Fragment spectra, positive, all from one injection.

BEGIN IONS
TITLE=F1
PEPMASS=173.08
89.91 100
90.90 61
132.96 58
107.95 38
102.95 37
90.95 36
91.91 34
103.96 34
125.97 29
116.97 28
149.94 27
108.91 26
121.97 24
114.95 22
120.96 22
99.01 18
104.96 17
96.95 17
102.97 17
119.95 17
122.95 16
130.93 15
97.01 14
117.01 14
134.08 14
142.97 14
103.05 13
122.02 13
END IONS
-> Ion formula probably C9H9N4+. This spectrum alone may not be enough to confirm it. RT = 352 s

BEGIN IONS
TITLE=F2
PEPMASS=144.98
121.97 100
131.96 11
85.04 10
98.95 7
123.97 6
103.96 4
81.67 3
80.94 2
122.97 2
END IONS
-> Ion formula probably C5H2N2NaS+. This spectrum alone may not be enough to confirm it. RT = 373 s

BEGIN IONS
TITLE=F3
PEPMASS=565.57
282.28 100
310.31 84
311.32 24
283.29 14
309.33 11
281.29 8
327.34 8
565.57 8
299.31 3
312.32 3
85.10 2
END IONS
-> Ion formula probably C36H73N2O2+. This spectrum alone may not be enough to confirm it. Estimated probability 0.56. RT = 459 s.
Structure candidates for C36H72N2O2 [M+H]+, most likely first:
- 8% N-[2-(hexadecanoylamino)ethyl]octadecanamide, CCCCCCCCCCCCCCCCCC(=O)NCCNC(=O)CCCCCCCCCCCCCCC
- 4% CCCCCCCCCCCCCCCC(=O)NCCN(CC)C(=O)CCCCCCCCCCCCCCC (in silico)
- 88% none of these

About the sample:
Mass spectrometer: maXis
Run type: blank
Data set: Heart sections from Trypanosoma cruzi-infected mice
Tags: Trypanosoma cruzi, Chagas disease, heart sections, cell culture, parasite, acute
